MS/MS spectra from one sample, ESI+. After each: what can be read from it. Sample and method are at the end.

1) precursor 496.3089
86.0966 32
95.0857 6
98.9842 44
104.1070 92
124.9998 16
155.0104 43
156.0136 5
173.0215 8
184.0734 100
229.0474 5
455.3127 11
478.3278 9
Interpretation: Small ions: 104.1070 C5H14NO+, 95.0857 C7H11+, 86.0966 C5H12N+. Commonly read as 104.1070 (choline), though other structures fit. It comes off at 6.3 min.

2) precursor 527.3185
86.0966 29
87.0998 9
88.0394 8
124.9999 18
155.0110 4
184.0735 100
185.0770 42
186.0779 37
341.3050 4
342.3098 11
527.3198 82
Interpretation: Small ions: 88.0394 C3H6NO2+, 86.0966 C5H12N+. It comes off at 6.4 min.

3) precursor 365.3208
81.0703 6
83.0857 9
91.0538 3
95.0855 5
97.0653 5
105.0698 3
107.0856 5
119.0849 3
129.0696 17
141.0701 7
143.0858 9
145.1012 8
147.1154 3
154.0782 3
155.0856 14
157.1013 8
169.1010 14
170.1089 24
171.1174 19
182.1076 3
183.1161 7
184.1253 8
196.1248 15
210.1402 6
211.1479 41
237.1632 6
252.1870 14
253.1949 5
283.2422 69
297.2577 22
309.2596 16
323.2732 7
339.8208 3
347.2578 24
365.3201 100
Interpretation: Best ion formula, uncertain: C27H41+. It comes off at 5.7 min.
Fragment ions: 365.3201 = C27H41+ (precursor) | 323.2732 = C24H35+ loss of C3H6 | 297.2577 = C22H33+ loss of C5H8 | 283.2422 = C21H31+ loss of C6H10 | 253.1949 = C19H25+ | 252.1870 = C19H24+• | 237.1632 = C18H21+ | 211.1479 = C16H19+ | 196.1248 = C15H16+• | 184.1253 = C14H16+• | 183.1161 = C14H15+ | 171.1174 = C13H15+ | 170.1089 = C13H14+• | 169.1010 = C13H13+ | 157.1013 = C12H13+ | 155.0856 = C12H11+ | 145.1012 = C11H13+ | 143.0858 = C11H11+ | 141.0701 = C11H9+ | 129.0696 = C10H9+ | 119.0849 = C9H11+ | 107.0856 = C8H11+ | 105.0698 = C8H9+ | 95.0855 = C7H11+ | 91.0538 = C7H7+ | 83.0857 = C6H11+ | 81.0703 = C6H9+
Ranked candidates: Cc1cc2c(c3c1C(C(C)CCCC(C)C)CC3)CCC1CC(O)CCC21C as [M+H-H2O]+: 9% | Cc1c2c(cc3c1CCC1(C)C3CCC1C(C)CCCC(C)C)C=CCC2 as [M+H]+: 5% | none of these: 86%

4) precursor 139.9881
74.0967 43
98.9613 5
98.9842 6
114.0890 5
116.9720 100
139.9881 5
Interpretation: Likely inorganic or metal-containing ion. It comes off at 6.0 min.

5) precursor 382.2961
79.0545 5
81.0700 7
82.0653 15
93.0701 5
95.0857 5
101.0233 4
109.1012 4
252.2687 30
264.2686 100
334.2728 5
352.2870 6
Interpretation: A weak lead: Cer 22:2;O4, C22H41NO5, [M+H-H2O]+. It comes off at 6.0 min.
Fragment ions: 264.2686 = C18H34N+ | 252.2687 = C17H34N+ | 109.1012 = C8H13+ | 101.0233 = C4H5O3+ | 95.0857 = C7H11+ | 93.0701 = C7H9+ | 82.0653 = C5H8N+ | 81.0700 = C6H9+ | 79.0545 = C6H7+

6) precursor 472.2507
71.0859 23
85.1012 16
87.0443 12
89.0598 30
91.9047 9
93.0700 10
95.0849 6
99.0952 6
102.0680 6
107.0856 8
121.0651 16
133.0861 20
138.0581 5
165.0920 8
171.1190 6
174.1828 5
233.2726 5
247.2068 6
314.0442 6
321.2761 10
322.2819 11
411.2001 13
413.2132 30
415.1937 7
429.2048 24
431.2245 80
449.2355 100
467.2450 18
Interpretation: Small ions: 133.0861 C6H13O3+, 121.0651 C8H9O+, 107.0856 C8H11+, 93.0700 C7H9+, 89.0598 C4H9O2+, 87.0443 C4H7O2+, 85.1012 C6H13+, 71.0859 C5H11+. Commonly read as 133.0861 (polyethylene glycol unit), 89.0598 (polyethylene glycol unit), though other structures fit. It comes off at 6.4 min.

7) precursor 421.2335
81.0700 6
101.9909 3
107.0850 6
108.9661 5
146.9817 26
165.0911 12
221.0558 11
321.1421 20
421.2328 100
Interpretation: [M+Na]+ of C18H39O7P; best candidate, uncertain: Tri(butoxyethyl)phosphate, CCCCOCCOP(=O)(OCCOCCCC)OCCOCCCC. It comes off at 5.9 min.
Fragment ions: 421.2328 = C18H39NaO7P+ (precursor) | 221.0558 = C6H15NaO5P+ | 165.0911 = C10H13O2+ | 146.9817 = C2H5NaO4P+ | 107.0850 = C8H11+ | 81.0700 = C6H9+
Ranked candidates for C18H39O7P [M+Na]+: Tri(butoxyethyl)phosphate, CCCCOCCOP(=O)(OCCOCCCC)OCCOCCCC: 69% | none of these: 31%

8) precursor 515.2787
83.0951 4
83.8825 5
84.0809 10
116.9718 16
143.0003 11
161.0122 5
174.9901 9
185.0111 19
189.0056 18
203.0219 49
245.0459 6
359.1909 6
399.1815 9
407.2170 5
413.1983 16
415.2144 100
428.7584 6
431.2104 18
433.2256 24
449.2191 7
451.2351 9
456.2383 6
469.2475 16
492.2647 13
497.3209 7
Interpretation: Best ion formula, uncertain: C31H40NaO5+. This ion alone may not settle the call. Some main peaks are unassigned, so the spectrum may be mixed. It comes off at 6.1 min.

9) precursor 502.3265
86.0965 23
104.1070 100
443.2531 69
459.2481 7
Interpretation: Ion C24H50NNaO6P+, likely [M+Na]+ of C24H50NO6P; structure open. It comes off at 5.7 min.
Fragment ions: 443.2531 = C21H41NaO6P+ loss of C3H9N | 104.1070 = C5H14NO+ | 86.0965 = C5H12N+

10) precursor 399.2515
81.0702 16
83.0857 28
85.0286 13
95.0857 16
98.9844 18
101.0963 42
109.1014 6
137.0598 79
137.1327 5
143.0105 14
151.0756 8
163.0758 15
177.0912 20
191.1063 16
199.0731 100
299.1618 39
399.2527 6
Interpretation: [M+H]+ of C18H39O7P; best candidate, uncertain: Tri(butoxyethyl)phosphate, CCCCOCCOP(=O)(OCCOCCCC)OCCOCCCC. Class: Organic phosphoric acids and derivatives. It comes off at 5.9 min.
Fragment ions: 399.2527 = C18H40O7P+ (precursor) | 299.1618 = C12H28O6P+ | 199.0731 = C6H16O5P+ | 191.1063 = C12H15O2+ | 177.0912 = C11H13O2+ | 163.0758 = C10H11O2+ | 151.0756 = C9H11O2+ | 143.0105 = C2H8O5P+ | 137.1327 = C10H17+ | 137.0598 = C8H9O2+ | 109.1014 = C8H13+ | 101.0963 = C6H13O+ | 98.9844 = H4O4P+ | 95.0857 = C7H11+ | 85.0286 = C4H5O2+ | 83.0857 = C6H11+ | 81.0702 = C6H9+
Ranked candidates for C18H39O7P [M+H]+: Tri(butoxyethyl)phosphate, CCCCOCCOP(=O)(OCCOCCCC)OCCOCCCC: 65% | none of these: 35%

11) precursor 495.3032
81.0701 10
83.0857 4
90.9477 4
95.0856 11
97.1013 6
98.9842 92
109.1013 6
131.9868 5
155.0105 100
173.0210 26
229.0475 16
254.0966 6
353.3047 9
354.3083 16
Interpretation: Small ions: 109.1013 C8H13+, 97.1013 C7H13+, 95.0856 C7H11+, 81.0701 C6H9+. It comes off at 6.3 min.

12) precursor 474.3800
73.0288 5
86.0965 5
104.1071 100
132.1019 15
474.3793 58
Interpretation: Best ion formula, uncertain: C26H52NO6+. It comes off at 5.9 min.
Fragment ions: 474.3793 = C26H52NO6+ (precursor) | 132.1019 = C6H14NO2+ | 104.1071 = C5H14NO+ | 86.0965 = C5H12N+ | 73.0288 = C3H5O2+

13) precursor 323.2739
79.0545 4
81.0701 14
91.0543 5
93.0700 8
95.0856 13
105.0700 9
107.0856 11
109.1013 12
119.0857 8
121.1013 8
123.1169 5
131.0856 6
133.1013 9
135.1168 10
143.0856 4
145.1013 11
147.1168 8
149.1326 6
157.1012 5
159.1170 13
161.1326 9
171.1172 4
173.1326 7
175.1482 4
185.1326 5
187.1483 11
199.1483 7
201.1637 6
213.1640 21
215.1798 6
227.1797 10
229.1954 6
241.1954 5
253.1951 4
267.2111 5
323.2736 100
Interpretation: Best ion formula, uncertain: C24H35+. It comes off at 6.3 min.
Fragment ions: 323.2736 = C24H35+ (precursor) | 267.2111 = C20H27+ loss of C4H8 | 253.1951 = C19H25+ loss of C5H10 | 241.1954 = C18H25+ loss of C6H10 | 229.1954 = C17H25+ loss of C7H10 | 227.1797 = C17H23+ loss of C7H12 | 215.1798 = C16H23+ | 213.1640 = C16H21+ | 201.1637 = C15H21+ | 199.1483 = C15H19+ | 187.1483 = C14H19+ | 185.1326 = C14H17+ | 175.1482 = C13H19+ | 173.1326 = C13H17+ | 171.1172 = C13H15+ | 161.1326 = C12H17+ | 159.1170 = C12H15+ | 157.1012 = C12H13+ | 149.1326 = C11H17+ | 147.1168 = C11H15+ | 145.1013 = C11H13+ | 143.0856 = C11H11+ | 135.1168 = C10H15+ | 133.1013 = C10H13+ | 131.0856 = C10H11+ | 123.1169 = C9H15+ | 121.1013 = C9H13+ | 119.0857 = C9H11+ | 109.1013 = C8H13+ | 107.0856 = C8H11+ | 105.0700 = C8H9+ | 95.0856 = C7H11+ | 93.0700 = C7H9+ | 91.0543 = C7H7+ | 81.0701 = C6H9+ | 79.0545 = C6H7+
Ranked candidates for C24H38O2 [M+H-2H2O]+: Bufanolide, CC12CCCCC1CCC1C2CCC2(C)C(C3CCC(=O)OC3)CCC12: 8% | C=CCC(C)(O)C1CCC2C3CC=C4CC(O)CCC4(C)C3CCC21C: 4% | C=CCC(C)C1CCC2C3C(O)C=C4CC(O)CCC4(C)C3CCC12C (in silico): 3% | none of these: 85%

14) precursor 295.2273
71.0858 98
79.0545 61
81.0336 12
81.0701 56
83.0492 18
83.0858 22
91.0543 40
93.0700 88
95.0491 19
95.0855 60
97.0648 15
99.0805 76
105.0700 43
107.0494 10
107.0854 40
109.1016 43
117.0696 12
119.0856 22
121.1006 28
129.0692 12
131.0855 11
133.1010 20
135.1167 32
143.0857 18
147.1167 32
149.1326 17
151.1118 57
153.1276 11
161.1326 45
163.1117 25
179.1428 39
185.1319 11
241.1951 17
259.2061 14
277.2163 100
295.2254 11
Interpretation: Ion C18H31O3+, likely [M+H]+ of C18H30O3; structure open. It comes off at 5.9 min.
Fragment ions: 295.2254 = C18H31O3+ (precursor) | 277.2163 = C18H29O2+ loss of H2O | 259.2061 = C18H27O+ loss of 2 H2O | 241.1951 = C18H25+ loss of 3 H2O | 179.1428 = C12H19O+ | 163.1117 = C11H15O+ | 161.1326 = C12H17+ | 153.1276 = C10H17O+ | 151.1118 = C10H15O+ | 149.1326 = C11H17+ | 147.1167 = C11H15+ | 143.0857 = C11H11+ | 135.1167 = C10H15+ | 133.1010 = C10H13+ | 131.0855 = C10H11+ | 129.0692 = C10H9+ | 121.1006 = C9H13+ | 119.0856 = C9H11+ | 117.0696 = C9H9+ | 109.1016 = C8H13+ | 107.0854 = C8H11+ | 107.0494 = C7H7O+ | 105.0700 = C8H9+ | 99.0805 = C6H11O+ | 97.0648 = C6H9O+ | 95.0855 = C7H11+ | 95.0491 = C6H7O+ | 93.0700 = C7H9+ | 91.0543 = C7H7+ | 83.0858 = C6H11+ | 83.0492 = C5H7O+ | 81.0701 = C6H9+ | 81.0336 = C5H5O+ | 79.0545 = C6H7+ | 71.0858 = C5H11+

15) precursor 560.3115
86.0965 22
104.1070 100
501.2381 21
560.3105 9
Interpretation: Likely the lipid LPC 18:1 (C26H52NO7P, [M+K]+). It comes off at 5.6 min.
Fragment ions: 560.3105 = C26H52KNO7P+ (precursor) | 501.2381 = C23H43KO7P+ loss of C3H9N | 104.1070 = C5H14NO+ | 86.0965 = C5H12N+

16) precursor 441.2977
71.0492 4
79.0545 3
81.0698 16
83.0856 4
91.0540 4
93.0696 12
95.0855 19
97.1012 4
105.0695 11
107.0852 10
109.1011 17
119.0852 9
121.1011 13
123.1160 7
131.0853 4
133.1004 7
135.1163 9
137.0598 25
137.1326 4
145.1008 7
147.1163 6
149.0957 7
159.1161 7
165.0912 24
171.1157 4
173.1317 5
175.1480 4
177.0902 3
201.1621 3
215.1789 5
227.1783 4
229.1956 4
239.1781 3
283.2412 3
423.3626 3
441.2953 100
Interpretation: [M+Na]+ of C26H42O4; a weak lead is Maxacalcitol, C=C1C(=CC=C2CCCC3(C)C2CCC3C(C)OCCC(C)(C)O)CC(O)CC1O or something close to it. It comes off at 5.7 min.
Fragment ions: 441.2953 = C26H42NaO4+ (precursor) | 283.2412 = C21H31+ | 229.1956 = C17H25+ | 215.1789 = C16H23+ | 177.0902 = C11H13O2+ | 175.1480 = C13H19+ | 173.1317 = C13H17+ | 165.0912 = C10H13O2+ | 159.1161 = C12H15+ | 149.0957 = C10H13O+ | 147.1163 = C11H15+ | 145.1008 = C11H13+ | 137.1326 = C10H17+ | 137.0598 = C8H9O2+ | 135.1163 = C10H15+ | 133.1004 = C10H13+ | 131.0853 = C10H11+ | 123.1160 = C9H15+ | 121.1011 = C9H13+ | 119.0852 = C9H11+ | 109.1011 = C8H13+ | 107.0852 = C8H11+ | 105.0695 = C8H9+ | 97.1012 = C7H13+ | 95.0855 = C7H11+ | 93.0696 = C7H9+ | 91.0540 = C7H7+ | 83.0856 = C6H11+ | 81.0698 = C6H9+ | 79.0545 = C6H7+ | 71.0492 = C4H7O+
Ranked candidates for C26H42O4 [M+Na]+: Maxacalcitol, C=C1C(=CC=C2CCCC3(C)C2CCC3C(C)OCCC(C)(C)O)CC(O)CC1O: 28% | CCC1C(=O)C2C3CCC(C(C)CCC(=O)O)C3(C)CCC2C2(C)CCC(O)CC12: 9% | C=C1C(=CC=C2CCCC3(C)C2CCC3C(C)COCC(C)(C)O)CC(O)CC1O: 5% | CC1OC(O)C2C1C(O)CC1C3(C)CCC4C(C)(C)CCCC4(C)C3CC(=O)C21C: 4% | none of these: 54%

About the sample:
Listed for the study as a whole: Homo sapiens, Solanum lycopersicum
MS platform: Q Exactive
Sample metadata: extract: 70/30 methanol/water, SPE; material: mixture of extracts; method: C18-RTshift chromatography, positive mode, Q Exactive; group: mixture percent fecal 1_fecal 2_tomato_serum: 0_25_0_75
Title: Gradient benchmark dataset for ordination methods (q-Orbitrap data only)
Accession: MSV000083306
